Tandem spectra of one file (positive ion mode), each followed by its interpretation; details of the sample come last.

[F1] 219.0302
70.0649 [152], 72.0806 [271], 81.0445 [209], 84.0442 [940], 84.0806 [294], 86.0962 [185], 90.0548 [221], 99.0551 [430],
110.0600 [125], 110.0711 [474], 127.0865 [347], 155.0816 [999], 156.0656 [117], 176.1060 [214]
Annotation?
Fragments with one fitting formula: 156.0656 C7H10NO3+, 81.0445 C4H5N2+. Eluted at 0.9 min.

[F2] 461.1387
70.0650 [651] <C4H8N+>, 72.0806 [153] <C4H10N+>, 84.0442 [141] <C4H6NO+>, 84.0806 [287] <C5H10N+>, 86.0964 [128] <C5H12N+>, 110.0712 [146], 122.0712 [999], 123.0789 [363] <C6H12NaO+>,
129.1022 [387] <C6H13N2O+>, 136.0619 [168], 152.0567 [172], 167.0930 [127], 244.0806 [120], 302.1113 [86]
Which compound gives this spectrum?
Likely formula C16H26N2O12 ([M+Na]+, ion C16H26N2NaO12+). This scan alone may not settle the call. Eluted at 0.9 min.

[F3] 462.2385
70.0651 [303] <C4H8N+>, 84.0443 [87] <C4H6NO+>, 84.0807 [212] <C5H10N+>, 97.0283 [517] <C5H5O2+>, 127.0866 [98] <C6H11N2O+>, 129.1021 [355] <C6H13N2O+>, 136.0618 [999] <C5H6N5+>, 138.0549 [173] <C7H8NO2+>,
147.1128 [131] <C6H15N2O2+>, 159.1129 [116] <C7H15N2O2+>, 191.0848 [142], 226.1553 [122] <C11H20N3O2+>, 244.1658 [559] <C11H22N3O3+>, 462.2394 [129] <precursor>
Annotation?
Likely formula C19H35N5O6S ([M+H]+, ion C19H36N5O6S+). Likely class: Polypeptides. This scan alone may not settle the call. Eluted at 0.9 min.

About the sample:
Organism or sample type: Escherichia coli
Acquired on: Orbitrap ID-X
Method: Orbitrap ID-X LC-MS/MS
Extract: XAD resin
Title: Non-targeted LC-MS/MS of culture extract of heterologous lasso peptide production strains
